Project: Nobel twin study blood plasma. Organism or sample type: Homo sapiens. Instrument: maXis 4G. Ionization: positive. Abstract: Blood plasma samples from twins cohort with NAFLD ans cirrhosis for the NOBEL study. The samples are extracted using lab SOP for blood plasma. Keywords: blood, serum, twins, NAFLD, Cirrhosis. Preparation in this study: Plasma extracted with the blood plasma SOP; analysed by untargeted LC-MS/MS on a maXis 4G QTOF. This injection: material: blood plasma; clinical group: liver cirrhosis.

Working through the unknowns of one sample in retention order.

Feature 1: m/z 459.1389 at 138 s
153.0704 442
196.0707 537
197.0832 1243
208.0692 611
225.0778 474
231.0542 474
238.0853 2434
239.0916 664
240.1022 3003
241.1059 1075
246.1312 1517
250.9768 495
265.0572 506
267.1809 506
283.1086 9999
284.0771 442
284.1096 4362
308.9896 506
No confident match or formula.

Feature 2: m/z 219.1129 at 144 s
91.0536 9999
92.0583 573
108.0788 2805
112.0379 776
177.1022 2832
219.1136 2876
Losses from the precursor: C2H2O to 177.1022. Ranked ion formulas (unconfirmed): C12H15N2O2+ (score 0.93, explains 48%). The first would be C12H14N2O2 as [M+H]+. Under C12H15N2O2+: peaks explained: 177.1022 C10H13N2O+, 91.0536 C7H7+.

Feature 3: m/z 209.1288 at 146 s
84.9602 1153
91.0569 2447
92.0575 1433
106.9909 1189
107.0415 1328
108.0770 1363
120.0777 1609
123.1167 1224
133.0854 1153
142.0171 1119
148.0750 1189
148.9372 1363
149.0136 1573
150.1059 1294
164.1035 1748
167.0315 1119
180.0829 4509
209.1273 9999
Fragments with one fitting formula: 123.1167 C9H15+.

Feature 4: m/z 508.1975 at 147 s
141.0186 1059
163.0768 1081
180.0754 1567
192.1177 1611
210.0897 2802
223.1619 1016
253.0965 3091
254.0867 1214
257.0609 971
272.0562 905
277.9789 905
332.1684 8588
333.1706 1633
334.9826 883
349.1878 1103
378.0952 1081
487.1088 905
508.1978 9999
Fragments with one fitting formula: 141.0186 C6H5O4+.

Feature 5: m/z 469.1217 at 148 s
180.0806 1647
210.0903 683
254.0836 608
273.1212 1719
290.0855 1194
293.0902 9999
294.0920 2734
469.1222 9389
Losses from the precursor: C6H8O6 to 293.0902. Ranked ion formulas (unconfirmed): C21H22N2NaO9+ (score 0.12, explains 94%).

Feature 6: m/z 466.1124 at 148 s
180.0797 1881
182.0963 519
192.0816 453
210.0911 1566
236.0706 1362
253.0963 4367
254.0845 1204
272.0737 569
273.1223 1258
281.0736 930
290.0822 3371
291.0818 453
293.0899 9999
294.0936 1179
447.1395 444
Ranked ion formulas (unconfirmed): C16H24N3O11S+ (score 0.15, explains 92%).

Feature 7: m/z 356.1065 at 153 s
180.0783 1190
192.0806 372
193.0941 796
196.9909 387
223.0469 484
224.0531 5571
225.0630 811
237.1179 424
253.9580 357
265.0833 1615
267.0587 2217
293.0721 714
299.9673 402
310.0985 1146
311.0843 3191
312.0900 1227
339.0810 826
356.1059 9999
Best ion formula, uncertain: C18H18N3O3S+. Confidence 0.56.
Structure candidates for C18H17N3O3S [M+H]+, most likely first: NC(=O)N1c2ccccc2C=Cc2ccc(SCC(N)C(=O)O)cc21: 0.22; Cc1ccc(C#CC2(O)CCN(C)C2=O)cc1-c1nc(C(N)=O)cs1: 0.05; other: 0.73
Annotated peaks: 180.0783 C10H12O3+•; 224.0531 C14H10NS+; 265.0833 C15H11N3O2+•; 267.0587 C15H11N2OS+; 311.0843 C17H15N2O2S+; 356.1059 C18H18N3O3S+ (precursor)

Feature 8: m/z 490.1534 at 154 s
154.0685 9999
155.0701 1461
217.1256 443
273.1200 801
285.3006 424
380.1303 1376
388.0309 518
Best ion formula, uncertain: C24H28NO8S+. Confidence 0.64.
Structure candidates for C24H27NO8S [M+H]+, most likely first: 4-Hydroxy duloxetine glucuronide, CNCCC(Oc1ccc(OC2OC(C(=O)O)C(O)C(O)C2O)c2ccccc12)c1cccs1: 0.39; CNCCC(Oc1cccc2cc(OC3OC(C(=O)O)C(O)C(O)C3O)ccc12)c1cccs1: 0.06; CNCCC(Oc1cccc2c(OC3OC(C(=O)O)C(O)C(O)C3O)cccc12)c1cccs1: 0.04; other: 0.51
Annotated peaks: 154.0685 C8H12NS+; 217.1256 C11H21O2S+; 380.1303 C22H22NO3S+
